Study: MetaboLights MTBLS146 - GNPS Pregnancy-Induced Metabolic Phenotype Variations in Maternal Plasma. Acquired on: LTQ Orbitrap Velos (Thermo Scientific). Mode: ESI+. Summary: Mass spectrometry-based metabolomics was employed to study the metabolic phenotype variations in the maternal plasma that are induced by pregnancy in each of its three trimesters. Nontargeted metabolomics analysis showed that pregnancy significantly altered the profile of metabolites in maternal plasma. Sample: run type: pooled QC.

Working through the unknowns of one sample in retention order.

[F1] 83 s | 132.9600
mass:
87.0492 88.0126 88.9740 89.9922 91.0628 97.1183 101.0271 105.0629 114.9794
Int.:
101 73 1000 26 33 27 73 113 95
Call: Reads as inorganic or metal-containing ion. A better scan would help confirm this. Estimated probability 0.78.

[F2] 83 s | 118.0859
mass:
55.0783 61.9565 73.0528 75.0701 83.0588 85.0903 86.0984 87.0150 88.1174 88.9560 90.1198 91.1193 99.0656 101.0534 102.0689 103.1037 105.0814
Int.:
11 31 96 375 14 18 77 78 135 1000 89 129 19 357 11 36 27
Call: The ion is C5H12NO2+. A better scan would help confirm this. Much of the strong signal is not assigned to this ion.

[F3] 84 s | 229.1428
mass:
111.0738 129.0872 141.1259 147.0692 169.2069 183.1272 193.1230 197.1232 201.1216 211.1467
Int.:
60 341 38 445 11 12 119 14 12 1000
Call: The ion is C12H21O4+. A better scan would help confirm this. Much of the strong signal is not assigned to this ion.

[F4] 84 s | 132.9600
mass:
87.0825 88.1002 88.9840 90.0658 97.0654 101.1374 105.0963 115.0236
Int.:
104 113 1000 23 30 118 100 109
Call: Reads as inorganic or metal-containing ion. A better scan would help confirm this. Estimated probability 0.78.

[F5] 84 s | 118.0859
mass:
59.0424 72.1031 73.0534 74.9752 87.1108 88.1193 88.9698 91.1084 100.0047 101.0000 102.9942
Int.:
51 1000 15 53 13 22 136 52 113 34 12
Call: Tentative composition C5H12NO2+. Much of the strong signal is not assigned to this ion.

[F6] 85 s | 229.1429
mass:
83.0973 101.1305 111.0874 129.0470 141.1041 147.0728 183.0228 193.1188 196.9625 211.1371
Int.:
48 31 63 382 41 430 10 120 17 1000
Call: Tentative composition C12H21O4+. A better scan would help confirm this. Much of the strong signal is not assigned to this ion.

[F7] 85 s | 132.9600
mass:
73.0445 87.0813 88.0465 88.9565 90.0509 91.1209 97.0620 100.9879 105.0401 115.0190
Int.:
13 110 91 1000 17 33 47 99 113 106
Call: Reads as inorganic or metal-containing ion. A better scan would help confirm this. Estimated probability 0.78.

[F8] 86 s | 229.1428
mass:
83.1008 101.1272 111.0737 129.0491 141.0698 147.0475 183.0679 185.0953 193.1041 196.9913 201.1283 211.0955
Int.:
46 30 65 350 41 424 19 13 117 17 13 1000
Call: Tentative composition C12H21O4+. A better scan would help confirm this. Much of the strong signal is not assigned to this ion.

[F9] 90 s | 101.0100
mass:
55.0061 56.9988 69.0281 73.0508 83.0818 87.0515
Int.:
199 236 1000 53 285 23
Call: Reads as inorganic or metal-containing ion. A better scan would help confirm this. Estimated probability 0.69.

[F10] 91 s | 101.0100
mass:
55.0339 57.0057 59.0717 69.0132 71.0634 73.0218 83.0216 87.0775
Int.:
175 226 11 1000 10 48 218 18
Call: Reads as inorganic or metal-containing ion. A better scan would help confirm this. Estimated probability 0.78.

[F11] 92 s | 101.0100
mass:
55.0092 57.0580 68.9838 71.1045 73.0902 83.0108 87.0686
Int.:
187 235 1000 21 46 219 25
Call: Reads as inorganic or metal-containing ion. A better scan would help confirm this. Estimated probability 0.78.

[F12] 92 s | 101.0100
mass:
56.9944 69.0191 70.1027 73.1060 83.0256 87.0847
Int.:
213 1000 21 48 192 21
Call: Reads as inorganic or metal-containing ion. A better scan would help confirm this. Estimated probability 0.78.

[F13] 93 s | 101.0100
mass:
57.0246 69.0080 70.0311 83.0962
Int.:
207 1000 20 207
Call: Reads as inorganic or metal-containing ion. A better scan would help confirm this. Estimated probability 0.78.

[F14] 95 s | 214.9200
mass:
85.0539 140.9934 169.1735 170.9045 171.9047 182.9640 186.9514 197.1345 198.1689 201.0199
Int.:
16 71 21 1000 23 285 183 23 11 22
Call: Reads as inorganic or metal-containing ion. Estimated probability 0.80.

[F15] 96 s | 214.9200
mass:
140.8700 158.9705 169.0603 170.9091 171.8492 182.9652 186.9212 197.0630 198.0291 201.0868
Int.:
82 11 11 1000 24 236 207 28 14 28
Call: Reads as inorganic or metal-containing ion. Estimated probability 0.80.

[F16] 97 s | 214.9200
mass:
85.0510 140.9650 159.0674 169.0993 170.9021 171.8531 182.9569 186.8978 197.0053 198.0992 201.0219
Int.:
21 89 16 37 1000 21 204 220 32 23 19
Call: Reads as inorganic or metal-containing ion. A better scan would help confirm this. Estimated probability 0.78.
